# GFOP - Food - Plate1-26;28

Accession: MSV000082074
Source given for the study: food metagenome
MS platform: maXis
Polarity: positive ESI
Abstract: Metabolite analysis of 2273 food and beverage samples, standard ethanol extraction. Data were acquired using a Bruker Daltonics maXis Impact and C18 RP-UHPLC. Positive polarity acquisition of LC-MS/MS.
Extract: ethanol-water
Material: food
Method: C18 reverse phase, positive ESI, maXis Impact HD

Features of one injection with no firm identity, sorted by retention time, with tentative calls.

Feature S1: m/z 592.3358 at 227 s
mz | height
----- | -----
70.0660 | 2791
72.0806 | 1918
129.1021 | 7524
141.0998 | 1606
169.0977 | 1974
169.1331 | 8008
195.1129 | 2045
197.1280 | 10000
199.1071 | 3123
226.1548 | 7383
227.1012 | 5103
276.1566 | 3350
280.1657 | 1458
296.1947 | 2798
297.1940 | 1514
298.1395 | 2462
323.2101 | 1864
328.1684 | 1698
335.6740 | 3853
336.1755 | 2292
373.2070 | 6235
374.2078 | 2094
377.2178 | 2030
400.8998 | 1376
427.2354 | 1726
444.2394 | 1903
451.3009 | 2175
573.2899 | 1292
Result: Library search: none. No confident formula. Small ions: 169.1331 C9H17N2O+, 129.1021 C6H13N2O+, 72.0806 C4H10N+.

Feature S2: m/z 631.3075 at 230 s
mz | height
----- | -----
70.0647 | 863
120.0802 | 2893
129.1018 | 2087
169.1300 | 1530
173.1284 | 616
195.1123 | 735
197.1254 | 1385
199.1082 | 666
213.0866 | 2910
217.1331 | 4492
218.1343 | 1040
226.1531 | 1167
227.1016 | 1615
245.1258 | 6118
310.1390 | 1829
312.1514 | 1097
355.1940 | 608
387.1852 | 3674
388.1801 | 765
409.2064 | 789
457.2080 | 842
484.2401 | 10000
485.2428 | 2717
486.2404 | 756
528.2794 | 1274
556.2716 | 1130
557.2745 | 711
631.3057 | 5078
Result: Ion C30H43N6O9+, likely [M+H]+ of C30H42N6O9; structure open.
Candidates for C30H42N6O9 [M+H]+, with the chance of each: CC(C)C(NC(=O)C(CC(=O)O)NC(=O)C1CCCN1C(=O)C1CCCN1C(=O)C(N)Cc1ccccc1)C(=O)NCC(=O)O (in silico), p=23%; none of these, p=77%
Fragment ions: 70.0647 = C4H8N+; 120.0802 = C8H10N+; 129.1018 = C6H13N2O+; 173.1284 = C8H17N2O2+; 195.1123 = C10H15N2O2+; 197.1254 = C8H15N5O+•; 217.1331 = C13H17N2O+; 227.1016 = C10H15N2O4+; 310.1390 = C14H20N3O5+; 312.1514 = C9H22N5O7+; 387.1852 = C16H27N4O7+; 388.1801 = C15H26N5O7+; 409.2064 = C19H29N4O6+; 486.2404 = C22H36N3O9+ loss of C8H7N3; 528.2794 = C27H38N5O6+ loss of C3H5NO3; 556.2716 = C28H38N5O7+ loss of C2H5NO2; 631.3057 = precursor

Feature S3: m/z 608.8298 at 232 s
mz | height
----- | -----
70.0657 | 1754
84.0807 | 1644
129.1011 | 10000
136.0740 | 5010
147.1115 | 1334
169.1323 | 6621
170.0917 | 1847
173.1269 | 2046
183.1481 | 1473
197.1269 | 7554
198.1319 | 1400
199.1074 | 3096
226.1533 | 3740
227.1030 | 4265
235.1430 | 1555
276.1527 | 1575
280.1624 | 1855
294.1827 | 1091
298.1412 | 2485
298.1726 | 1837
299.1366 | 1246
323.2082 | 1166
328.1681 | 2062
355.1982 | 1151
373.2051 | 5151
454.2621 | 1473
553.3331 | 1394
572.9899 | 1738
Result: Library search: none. No confident formula. Small ions: 147.1115 C6H15N2O2+, 84.0807 C5H10N+, 70.0657 C4H8N+.

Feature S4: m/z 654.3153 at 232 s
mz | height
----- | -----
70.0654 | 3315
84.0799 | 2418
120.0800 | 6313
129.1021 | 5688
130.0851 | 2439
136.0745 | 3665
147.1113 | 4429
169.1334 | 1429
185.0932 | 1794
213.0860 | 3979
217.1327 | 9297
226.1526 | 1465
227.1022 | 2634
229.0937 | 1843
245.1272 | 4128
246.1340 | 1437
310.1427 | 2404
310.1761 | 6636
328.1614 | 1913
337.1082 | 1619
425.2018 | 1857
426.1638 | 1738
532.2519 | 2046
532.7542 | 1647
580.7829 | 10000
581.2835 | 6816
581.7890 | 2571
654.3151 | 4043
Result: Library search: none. No confident formula. Small ions: 169.1334 C9H17N2O+, 129.1021 C6H13N2O+, 120.0800 C8H10N+, 84.0799 C5H10N+, 70.0654 C4H8N+.

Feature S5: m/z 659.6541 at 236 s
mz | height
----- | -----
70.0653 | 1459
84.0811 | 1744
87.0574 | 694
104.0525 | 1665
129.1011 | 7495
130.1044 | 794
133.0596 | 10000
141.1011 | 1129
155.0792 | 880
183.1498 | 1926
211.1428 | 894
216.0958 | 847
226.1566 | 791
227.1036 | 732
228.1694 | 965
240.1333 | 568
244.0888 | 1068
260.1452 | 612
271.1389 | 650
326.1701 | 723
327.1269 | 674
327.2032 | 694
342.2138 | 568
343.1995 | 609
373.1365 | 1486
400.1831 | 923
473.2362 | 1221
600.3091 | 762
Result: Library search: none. No confident formula. Small ions: 84.0811 C5H10N+, 70.0653 C4H8N+.

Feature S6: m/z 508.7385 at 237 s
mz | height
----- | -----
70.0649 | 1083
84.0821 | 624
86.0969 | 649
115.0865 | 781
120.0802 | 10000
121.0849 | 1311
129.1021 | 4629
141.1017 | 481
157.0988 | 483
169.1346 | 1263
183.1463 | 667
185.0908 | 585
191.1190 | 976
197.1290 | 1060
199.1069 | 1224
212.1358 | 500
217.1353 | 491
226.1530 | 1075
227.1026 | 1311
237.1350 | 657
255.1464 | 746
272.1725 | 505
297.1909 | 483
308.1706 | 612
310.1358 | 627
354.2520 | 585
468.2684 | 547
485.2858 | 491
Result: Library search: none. No confident formula. Small ions: 129.1021 C6H13N2O+, 120.0802 C8H10N+, 115.0865 C5H11N2O+, 86.0969 C5H12N+, 70.0649 C4H8N+.

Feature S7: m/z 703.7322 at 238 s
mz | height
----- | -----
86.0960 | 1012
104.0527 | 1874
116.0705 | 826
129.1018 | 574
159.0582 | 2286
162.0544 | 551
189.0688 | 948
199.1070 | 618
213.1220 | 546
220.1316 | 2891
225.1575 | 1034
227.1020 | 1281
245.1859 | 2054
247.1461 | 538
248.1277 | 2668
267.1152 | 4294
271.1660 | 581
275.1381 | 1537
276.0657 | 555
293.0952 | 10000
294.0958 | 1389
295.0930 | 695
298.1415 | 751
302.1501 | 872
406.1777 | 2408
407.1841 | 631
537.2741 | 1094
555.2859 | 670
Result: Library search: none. No confident formula. Small ions: 116.0705 C5H10NO2+, 86.0960 C5H12N+.

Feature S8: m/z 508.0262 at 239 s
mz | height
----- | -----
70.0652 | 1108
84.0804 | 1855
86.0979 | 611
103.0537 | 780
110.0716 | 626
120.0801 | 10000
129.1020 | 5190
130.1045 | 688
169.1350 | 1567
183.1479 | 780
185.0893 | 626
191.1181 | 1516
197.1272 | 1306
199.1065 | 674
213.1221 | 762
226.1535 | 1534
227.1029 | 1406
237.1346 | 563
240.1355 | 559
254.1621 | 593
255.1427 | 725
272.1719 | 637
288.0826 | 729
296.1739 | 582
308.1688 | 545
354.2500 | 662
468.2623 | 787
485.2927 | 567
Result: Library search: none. No confident formula. Small ions: 129.1020 C6H13N2O+, 120.0801 C8H10N+, 103.0537 C8H7+, 84.0804 C5H10N+, 70.0652 C4H8N+.

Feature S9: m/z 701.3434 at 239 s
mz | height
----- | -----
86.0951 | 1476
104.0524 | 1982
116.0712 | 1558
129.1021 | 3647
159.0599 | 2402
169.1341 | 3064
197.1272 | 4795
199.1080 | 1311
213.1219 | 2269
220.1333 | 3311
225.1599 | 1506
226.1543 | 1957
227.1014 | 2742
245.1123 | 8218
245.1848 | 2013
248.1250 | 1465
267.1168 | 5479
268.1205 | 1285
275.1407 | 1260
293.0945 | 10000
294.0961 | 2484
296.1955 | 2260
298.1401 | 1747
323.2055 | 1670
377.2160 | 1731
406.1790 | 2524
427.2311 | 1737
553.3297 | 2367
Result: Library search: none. No confident formula. Small ions: 129.1021 C6H13N2O+.

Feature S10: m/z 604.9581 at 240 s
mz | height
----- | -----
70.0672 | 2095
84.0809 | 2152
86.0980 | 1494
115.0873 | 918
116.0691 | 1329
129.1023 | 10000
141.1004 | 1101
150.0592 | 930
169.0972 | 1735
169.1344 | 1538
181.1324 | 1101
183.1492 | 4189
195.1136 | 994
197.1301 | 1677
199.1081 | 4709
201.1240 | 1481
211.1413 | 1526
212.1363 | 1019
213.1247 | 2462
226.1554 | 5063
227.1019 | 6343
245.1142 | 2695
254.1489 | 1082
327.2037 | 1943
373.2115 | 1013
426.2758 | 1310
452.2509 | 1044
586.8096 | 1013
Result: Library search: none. No confident formula. Small ions: 129.1023 C6H13N2O+, 84.0809 C5H10N+.

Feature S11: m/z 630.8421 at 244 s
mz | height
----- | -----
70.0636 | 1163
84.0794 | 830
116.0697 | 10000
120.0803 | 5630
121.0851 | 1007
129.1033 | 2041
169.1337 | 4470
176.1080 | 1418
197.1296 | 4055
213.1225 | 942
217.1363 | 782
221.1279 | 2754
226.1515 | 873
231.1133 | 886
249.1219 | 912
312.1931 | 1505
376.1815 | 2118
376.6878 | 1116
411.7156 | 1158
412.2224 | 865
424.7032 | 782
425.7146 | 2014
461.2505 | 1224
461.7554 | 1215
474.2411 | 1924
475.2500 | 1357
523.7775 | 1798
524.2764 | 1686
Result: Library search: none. No confident formula. Small ions: 169.1337 C9H17N2O+, 120.0803 C8H10N+, 116.0697 C5H10NO2+.

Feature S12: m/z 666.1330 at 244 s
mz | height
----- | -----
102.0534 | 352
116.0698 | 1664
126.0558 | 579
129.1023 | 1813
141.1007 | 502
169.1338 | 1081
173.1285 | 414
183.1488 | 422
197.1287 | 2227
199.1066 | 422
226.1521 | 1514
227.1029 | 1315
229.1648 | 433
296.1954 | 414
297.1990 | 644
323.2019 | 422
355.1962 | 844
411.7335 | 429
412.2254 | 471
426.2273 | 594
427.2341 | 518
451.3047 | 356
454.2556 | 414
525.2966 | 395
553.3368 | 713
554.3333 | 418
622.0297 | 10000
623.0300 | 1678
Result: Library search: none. No confident formula. Small ions: 169.1338 C9H17N2O+, 129.1023 C6H13N2O+, 116.0698 C5H10NO2+.

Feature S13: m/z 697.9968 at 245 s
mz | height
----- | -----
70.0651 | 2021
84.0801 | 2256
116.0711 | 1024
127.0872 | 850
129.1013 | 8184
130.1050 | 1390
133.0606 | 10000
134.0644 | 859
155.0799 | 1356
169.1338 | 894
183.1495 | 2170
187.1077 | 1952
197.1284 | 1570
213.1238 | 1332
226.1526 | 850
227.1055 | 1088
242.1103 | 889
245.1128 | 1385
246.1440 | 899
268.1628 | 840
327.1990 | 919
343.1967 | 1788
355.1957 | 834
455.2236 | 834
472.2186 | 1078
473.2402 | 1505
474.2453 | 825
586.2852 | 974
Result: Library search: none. No confident formula. Small ions: 169.1338 C9H17N2O+, 116.0711 C5H10NO2+, 84.0801 C5H10N+, 70.0651 C4H8N+.

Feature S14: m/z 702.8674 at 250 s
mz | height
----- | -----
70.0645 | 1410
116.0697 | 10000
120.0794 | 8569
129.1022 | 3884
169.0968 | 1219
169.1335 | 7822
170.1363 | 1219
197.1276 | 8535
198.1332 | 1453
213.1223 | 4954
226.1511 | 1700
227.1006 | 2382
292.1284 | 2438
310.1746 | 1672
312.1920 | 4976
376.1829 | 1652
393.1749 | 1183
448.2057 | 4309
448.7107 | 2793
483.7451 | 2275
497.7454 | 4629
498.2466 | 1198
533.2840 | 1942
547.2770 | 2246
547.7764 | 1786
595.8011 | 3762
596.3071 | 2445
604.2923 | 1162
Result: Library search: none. No confident formula. Small ions: 169.1335 C9H17N2O+, 129.1022 C6H13N2O+, 120.0794 C8H10N+, 116.0697 C5H10NO2+, 70.0645 C4H8N+.

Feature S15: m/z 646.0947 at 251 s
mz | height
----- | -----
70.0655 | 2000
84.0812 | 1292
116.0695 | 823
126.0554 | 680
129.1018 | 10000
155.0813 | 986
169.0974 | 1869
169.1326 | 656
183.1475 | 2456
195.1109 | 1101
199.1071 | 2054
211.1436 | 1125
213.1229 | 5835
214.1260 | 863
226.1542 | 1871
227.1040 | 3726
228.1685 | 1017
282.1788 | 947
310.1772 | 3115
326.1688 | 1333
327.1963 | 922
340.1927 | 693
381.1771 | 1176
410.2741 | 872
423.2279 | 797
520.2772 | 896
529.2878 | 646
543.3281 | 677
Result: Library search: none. No confident formula. Small ions: 126.0554 C6H8NO2+, 116.0695 C5H10NO2+, 84.0812 C5H10N+, 70.0655 C4H8N+.
